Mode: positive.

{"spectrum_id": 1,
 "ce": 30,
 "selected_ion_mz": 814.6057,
 "ions": [[777.095, 6.0], [755.465, 19.1], [632.472, 6.6], [631.469, 78.3, "C35H68O7P+ (loss of C9H17N3O)"], [609.489, 5.9], [331.925, 4.8], [184.073, 100.0, "C5H15NO4P+"], [146.982, 34.8], [86.096, 16.3, "C5H12N+"]]}
-> Ion formula probably C44H85N3O8P+. This ion alone may not settle the call. Confidence 0.73. The spectrum may be mixed. It comes off at 547 s.

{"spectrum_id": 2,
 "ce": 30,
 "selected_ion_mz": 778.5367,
 "ions": [[778.534, 18.6, "C42H78NNaO8P+ precursor"], [719.463, 40.8, "C39H69NaO8P+ (loss of C3H9N)"], [609.489, 78.1], [595.471, 83.3, "C39H63O4+ (loss of C3H15NNaO4P)"], [573.487, 32.6, "C37H65O4+"], [325.274, 52.8, "C20H37O3+"], [184.073, 22.8], [170.058, 42.5], [146.982, 100.0, "C2H5NaO4P+"], [86.096, 23.0, "C5H12N+"]]}
-> C42H78NNaO8P+; most likely C42H78NO8P as [M+Na]+. No structure assigned. Class: Glycerophospholipids. A better scan would help confirm this. Confidence 0.88. It comes off at 547 s.

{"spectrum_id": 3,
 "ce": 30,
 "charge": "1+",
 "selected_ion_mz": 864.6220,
 "ions": [[806.565, 7.0], [494.080, 3.1], [331.233, 3.5], [205.187, 3.0], [184.073, 100.0, "C5H15NO4P+"], [135.097, 2.9]]}
-> Ion formula probably C48H87N3O8P+. This ion alone may not settle the call. Confidence 0.56. It comes off at 547 s.

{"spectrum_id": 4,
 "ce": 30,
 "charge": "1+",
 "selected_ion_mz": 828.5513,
 "ions": [[770.477, 26.4], [646.488, 71.0], [645.485, 20.2], [624.507, 7.5, "C35H72NNaO4P+"], [299.675, 4.1], [225.206, 4.0], [185.077, 5.8], [184.073, 100.0], [146.982, 67.9, "C2H5NaO4P+"], [90.066, 3.8]]}
-> Ion formula probably C46H80NNaO8P+. Class: Glycerophospholipids. Confidence 0.89. It comes off at 547 s.

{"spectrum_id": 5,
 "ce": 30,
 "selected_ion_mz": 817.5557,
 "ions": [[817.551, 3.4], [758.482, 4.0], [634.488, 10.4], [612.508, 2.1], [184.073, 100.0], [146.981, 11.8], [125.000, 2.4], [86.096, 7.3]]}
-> Ion formula probably C45H80NNaO8P+. Class: Glycerophospholipids. What was isolated is the M+1 isotope of that ion. Confidence 0.80. It comes off at 548 s.

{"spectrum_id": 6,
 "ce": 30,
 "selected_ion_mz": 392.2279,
 "ions": [[256.173, 6.6], [167.035, 10.0], [150.026, 38.3], [149.023, 100.0, "C8H5O3+"], [117.103, 6.7], [71.086, 12.6, "C5H11+"], [57.070, 9.0, "C4H9+"]]}
-> Ion formula probably C18H34NO8+. This spectrum alone may not be enough to confirm it. Confidence 0.73. The spectrum may be mixed. It comes off at 548 s.

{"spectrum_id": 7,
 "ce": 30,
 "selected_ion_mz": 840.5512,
 "ions": [[657.487, 52.3, "C44H65O4+ (loss of C3H15NNaO4P)"], [185.077, 11.2], [184.073, 100.0], [146.982, 31.4, "C2H5NaO4P+"]]}
-> Ion formula probably C47H80NNaO8P+. Class: Glycerophospholipids. Confidence 0.51. It comes off at 548 s.

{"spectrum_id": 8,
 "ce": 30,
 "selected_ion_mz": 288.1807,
 "ions": [[106.086, 100.0, "C4H12NO2+ (loss of C10H14O3)"], [94.955, 20.0], [88.075, 37.9, "C4H10NO+"]]}
-> Ion formula probably C14H26NO5+. Confidence 0.72. The spectrum may be mixed. It comes off at 548 s.

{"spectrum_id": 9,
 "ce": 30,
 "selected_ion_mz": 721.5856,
 "ions": [[361.358, 4.7, "C24H45N2+"], [186.078, 22.0], [185.077, 24.8], [184.073, 100.0, "C5H15NO4P+"], [86.096, 4.9, "C5H12N+"]]}
-> C39H82N2O7P+; most likely C39H81N2O7P as [M+H]+. No structure assigned. Confidence 0.73. The spectrum may be mixed. It comes off at 548 s.

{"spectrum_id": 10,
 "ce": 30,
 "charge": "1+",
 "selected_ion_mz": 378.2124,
 "ions": [[299.746, 74.2], [131.143, 59.7, "C8H19O+"], [99.044, 100.0, "C5H7O2+"], [97.065, 88.6, "C6H9O+"], [57.034, 83.1, "C3H5O+"]]}
-> C17H32NO8+; most likely C17H28O8 as [M+NH4]+. No structure assigned. A better scan would help confirm this. Confidence 0.86. It comes off at 549 s.
Ranked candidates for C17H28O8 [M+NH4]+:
- C(OCC(COCC1CO1)(COCC1CO1)COCC1CO1)C1CO1, p=34%
- CCC(=O)OCC(COC(=O)CC)(COC(=O)CC)COC(=O)CC, p=5%
- none of these, p=61%

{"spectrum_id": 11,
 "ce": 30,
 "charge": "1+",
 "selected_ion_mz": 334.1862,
 "ions": [[220.758, 49.0], [211.131, 45.2], [131.070, 75.0, "C6H11O3+"], [110.845, 51.4], [101.060, 73.5, "C5H9O2+"], [99.044, 59.2, "C5H7O2+"], [97.065, 100.0, "C6H9O+"]]}
-> C15H28NO7+; most likely C15H24O7 as [M+NH4]+. No structure assigned. A better scan would help confirm this. Confidence 0.75. It comes off at 549 s.

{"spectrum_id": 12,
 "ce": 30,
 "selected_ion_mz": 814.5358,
 "ions": [[814.536, 3.7, "C45H78NNaO8P+ precursor"], [756.555, 7.7], [755.461, 7.1, "C42H69NaO8P+ (loss of C3H9N)"], [631.469, 18.8], [285.857, 2.1], [184.073, 100.0], [146.982, 11.8, "C2H5NaO4P+"], [86.096, 8.0, "C5H12N+"]]}
-> Ion formula probably C45H78NNaO8P+. Class: Glycerophospholipids. Confidence 0.67. The spectrum may be mixed. It comes off at 549 s.

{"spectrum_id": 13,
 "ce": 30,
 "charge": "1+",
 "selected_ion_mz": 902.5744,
 "ions": [[871.437, 28.1], [764.047, 27.8], [735.710, 25.4], [641.331, 25.3, "C32H52NO10P+•"], [626.514, 30.7, "C40H68NO4+"], [625.520, 100.0], [341.303, 49.4], [184.072, 30.1, "C5H15NO4P+"]]}
-> Ion formula probably C47H85NO13P+. A better scan would help confirm this. Confidence 0.70. It comes off at 549 s.

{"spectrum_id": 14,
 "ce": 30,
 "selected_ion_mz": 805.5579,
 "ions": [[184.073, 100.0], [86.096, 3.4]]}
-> Likely the lipid PC 38:7 (C46H78NO8P, [M+H]+). What was isolated is the M+1 isotope of that ion. Confidence 0.86. It comes off at 549 s.

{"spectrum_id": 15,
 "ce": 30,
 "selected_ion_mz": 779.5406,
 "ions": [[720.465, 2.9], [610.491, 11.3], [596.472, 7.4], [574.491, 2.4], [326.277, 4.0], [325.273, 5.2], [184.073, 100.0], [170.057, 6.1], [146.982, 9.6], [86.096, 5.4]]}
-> Ion formula probably C42H78NNaO8P+. What was isolated is the M+1 isotope of that ion. Confidence 0.67. It comes off at 550 s.

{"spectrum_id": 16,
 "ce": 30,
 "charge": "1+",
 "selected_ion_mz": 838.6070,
 "ions": [[720.409, 4.3], [611.498, 5.7], [184.073, 100.0, "C5H15NO4P+"], [180.837, 4.1], [162.952, 3.7]]}
-> Ion formula probably C46H85N3O8P+. This ion alone may not settle the call. Confidence 0.67. It comes off at 550 s.

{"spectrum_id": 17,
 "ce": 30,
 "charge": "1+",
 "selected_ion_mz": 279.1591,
 "ions": [[247.210, 7.5], [239.257, 7.6], [149.023, 100.0, "C8H5O3+ (loss of C8H18O)"], [68.942, 6.0]]}
-> Ion formula probably C16H23O4+. Class: Benzene and substituted derivatives. Confidence 0.89. It comes off at 550 s.
Ranked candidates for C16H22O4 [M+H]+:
- Dibutyl phthalate, CCCCOC(=O)c1ccccc1C(=O)OCCCC, p=26%
- Octyl hydrogen phthalate, CCCCCCCCOC(=O)c1ccccc1C(=O)O, p=5%
- Diisobutyl phthalate, CC(C)COC(=O)c1ccccc1C(=O)OCC(C)C, p=4%
- none of these, p=65%

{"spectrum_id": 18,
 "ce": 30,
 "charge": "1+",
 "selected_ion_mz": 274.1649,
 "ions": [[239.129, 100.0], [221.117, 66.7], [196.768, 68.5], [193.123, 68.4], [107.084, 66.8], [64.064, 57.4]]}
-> Ion formula probably C13H24NO5+. A better scan would help confirm this. It comes off at 551 s.

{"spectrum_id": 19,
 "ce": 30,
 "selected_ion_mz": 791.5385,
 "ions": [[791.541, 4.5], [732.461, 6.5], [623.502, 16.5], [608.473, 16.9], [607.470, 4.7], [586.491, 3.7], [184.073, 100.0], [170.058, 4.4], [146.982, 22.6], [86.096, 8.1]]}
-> Ion formula probably C43H78NNaO8P+. Class: Glycerophospholipids. What was isolated is the M+1 isotope of that ion. Confidence 0.85. It comes off at 552 s.

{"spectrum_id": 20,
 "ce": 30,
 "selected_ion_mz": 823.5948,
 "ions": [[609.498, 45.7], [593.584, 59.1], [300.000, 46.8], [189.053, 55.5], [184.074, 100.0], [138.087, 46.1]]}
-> Ion formula probably C46H84N2O8P+. It comes off at 553 s.

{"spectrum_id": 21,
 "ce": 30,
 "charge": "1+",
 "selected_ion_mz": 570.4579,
 "ions": [[371.222, 34.7], [197.802, 27.6], [133.086, 93.1, "C6H13O3+"], [95.092, 25.0], [89.059, 100.0, "C4H9O2+"]]}
-> C29H64NO9+; most likely C29H60O9 as [M+NH4]+. No structure assigned. Class: Organooxygen compounds. A better scan would help confirm this. Confidence 0.86. It comes off at 553 s.
Ranked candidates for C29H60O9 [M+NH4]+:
- CCCCCCCCCCCCCOCCOCCOCCOCCOCCOCCOCCOCCO, p=29%
- CC(C)CCCCCCCCCCOCCOCCOCCOCCOCCOCCOCCOCCO, p=4%
- CCCCCCCCCCCCOCC(C)OCCOCCOCCOCCOCCOCCOCCO, p=3%
- none of these, p=64%

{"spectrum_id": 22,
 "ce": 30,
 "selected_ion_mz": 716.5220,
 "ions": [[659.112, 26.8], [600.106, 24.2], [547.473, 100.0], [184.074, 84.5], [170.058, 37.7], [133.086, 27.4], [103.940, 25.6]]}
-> Ion formula probably C39H75NO8P+. A better scan would help confirm this. It comes off at 553 s.

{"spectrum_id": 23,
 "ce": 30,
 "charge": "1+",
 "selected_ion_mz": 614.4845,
 "ions": [[607.801, 29.4], [577.557, 26.2], [133.086, 82.9, "C6H13O3+"], [130.010, 26.6], [108.086, 25.8], [89.060, 100.0, "C4H9O2+"]]}
-> Tentatively CCCCCCCCCCCCCOCCOCCOCCOCCOCCOCCOCCOCCOCCO or a related isomer (C31H64O10, [M+NH4]+). A better scan would help confirm this. Confidence 0.50. The spectrum may be mixed. It comes off at 553 s.
Ranked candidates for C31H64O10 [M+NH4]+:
- CCCCCCCCCCCCCOCCOCCOCCOCCOCCOCCOCCOCCOCCO, p=20%
- none of these, p=80%

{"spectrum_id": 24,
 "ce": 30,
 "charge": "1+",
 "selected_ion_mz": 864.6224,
 "ions": [[806.573, 3.0], [428.701, 2.1], [184.073, 100.0, "C5H15NO4P+"]]}
-> Ion formula probably C48H87N3O8P+. This ion alone may not settle the call. Confidence 0.61. It comes off at 553 s.

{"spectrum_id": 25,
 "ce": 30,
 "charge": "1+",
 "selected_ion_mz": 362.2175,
 "ions": [[322.912, 60.4], [310.716, 53.3], [99.044, 100.0, "C5H7O2+"], [57.033, 55.8, "C3H5O+"]]}
-> Ion formula probably C17H32NO7+. A better scan would help confirm this. Confidence 0.88. It comes off at 554 s.
Ranked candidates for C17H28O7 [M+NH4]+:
- [6-oxo-6-(2-prop-2-enoyloxyethoxy)hexyl] 6-hydroxyhexanoate, C=CC(=O)OCCOC(=O)CCCCCOC(=O)CCCCCO, p=23%
- none of these, p=77%

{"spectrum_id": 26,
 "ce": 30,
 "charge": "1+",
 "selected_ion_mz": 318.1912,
 "ions": [[117.901, 46.6], [99.044, 100.0, "C5H7O2+"], [97.065, 93.4, "C6H9O+"], [75.997, 59.6], [68.038, 50.7]]}
-> Composition C15H28NO6+; not identified further. A better scan would help confirm this. Confidence 0.93. It comes off at 554 s.

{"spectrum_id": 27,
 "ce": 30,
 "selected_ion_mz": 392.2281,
 "ions": [[365.191, 7.5], [167.034, 14.6, "C8H7O4+"], [150.026, 45.5], [149.023, 100.0, "C8H5O3+"], [97.065, 8.3, "C6H9O+"], [95.894, 6.7], [88.112, 8.0], [71.085, 16.0, "C5H11+"], [57.070, 6.6, "C4H9+"]]}
-> Ion formula probably C18H34NO8+. This spectrum alone may not be enough to confirm it. Confidence 0.73. The spectrum may be mixed. It comes off at 554 s.

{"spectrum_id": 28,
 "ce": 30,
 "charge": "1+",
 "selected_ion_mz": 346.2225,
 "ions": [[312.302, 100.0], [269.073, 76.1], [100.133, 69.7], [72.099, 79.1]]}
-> Ion formula probably C17H32NO6+. A better scan would help confirm this. Some main peaks are unassigned, so the spectrum may be mixed. It comes off at 554 s.

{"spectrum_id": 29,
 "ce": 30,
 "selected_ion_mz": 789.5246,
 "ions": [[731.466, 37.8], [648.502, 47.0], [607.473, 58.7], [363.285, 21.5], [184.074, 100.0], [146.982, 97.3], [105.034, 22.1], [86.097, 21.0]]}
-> Ion formula probably C45H75NO8P+. Class: Glycerophospholipids. What was isolated is the M+1 isotope of that ion. Confidence 0.90. It comes off at 554 s.

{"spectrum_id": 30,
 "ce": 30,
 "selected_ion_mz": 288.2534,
 "ions": [[227.199, 29.2], [106.086, 100.0, "C4H12NO2+ (loss of C12H22O)"], [88.075, 32.8, "C4H10NO+"], [86.004, 25.2], [70.892, 24.8]]}
-> Tentatively Lauryl diethanolamide, CCCCCCCCCCCC(=O)N(CCO)CCO or a related isomer (C16H33NO3, [M+H]+). Class: Fatty Acyls. Confidence 0.67. The spectrum may be mixed. It comes off at 554 s.
Ranked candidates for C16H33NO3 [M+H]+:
- Lauryl diethanolamide, CCCCCCCCCCCC(=O)N(CCO)CCO, p=32%
- none of these, p=68%

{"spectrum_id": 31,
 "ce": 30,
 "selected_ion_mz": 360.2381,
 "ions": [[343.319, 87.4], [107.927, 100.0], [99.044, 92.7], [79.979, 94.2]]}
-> Composition C18H34NO6+; not identified further. This ion alone may not settle the call. Some main peaks are unassigned, so the spectrum may be mixed. The spectrum may be mixed. It comes off at 554 s.

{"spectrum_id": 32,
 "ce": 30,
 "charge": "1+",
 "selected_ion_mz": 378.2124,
 "ions": [[340.888, 51.8], [272.847, 52.1], [99.044, 100.0, "C5H7O2+"], [69.033, 68.4, "C4H5O+"]]}
-> C17H32NO8+; most likely C17H28O8 as [M+NH4]+. No structure assigned. A better scan would help confirm this. Confidence 0.86. It comes off at 555 s.
Ranked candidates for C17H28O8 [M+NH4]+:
- C(OCC(COCC1CO1)(COCC1CO1)COCC1CO1)C1CO1, p=34%
- CCC(=O)OCC(COC(=O)CC)(COC(=O)CC)COC(=O)CC, p=5%
- none of these, p=61%

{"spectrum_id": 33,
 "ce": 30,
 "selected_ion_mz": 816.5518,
 "ions": [[816.552, 18.7, "C45H80NNaO8P+ precursor"], [757.474, 43.2], [647.505, 24.1], [633.484, 100.0], [611.503, 17.5, "C40H67O4+"], [361.274, 13.8, "C23H37O3+"], [184.073, 91.6], [170.057, 15.3], [146.982, 88.6, "C2H5NaO4P+"], [86.096, 23.4, "C5H12N+"]]}
-> Ion formula probably C45H80NNaO8P+. Class: Glycerophospholipids. Confidence 0.84. It comes off at 555 s.

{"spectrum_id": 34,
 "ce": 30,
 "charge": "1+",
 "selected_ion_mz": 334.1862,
 "ions": [[208.962, 48.0], [123.080, 47.6, "C8H11O+"], [113.060, 78.2, "C6H9O2+"], [101.060, 71.3, "C5H9O2+"], [99.045, 48.2, "C5H7O2+"], [97.065, 100.0, "C6H9O+"]]}
-> C15H28NO7+; most likely C15H24O7 as [M+NH4]+. No structure assigned. Confidence 0.76. It comes off at 555 s.

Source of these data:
Sample origin: Caenorhabditis elegans
Acquired on: Thermo Orbitrap ID-X Tribrid
Medium: NGM plates with OP50, 51 mM NaCl
Genotype: wild type
Time: day 1 adult
Method: positive mode lipidomics, C18
Material: whole worms (day 1 adults)
Sample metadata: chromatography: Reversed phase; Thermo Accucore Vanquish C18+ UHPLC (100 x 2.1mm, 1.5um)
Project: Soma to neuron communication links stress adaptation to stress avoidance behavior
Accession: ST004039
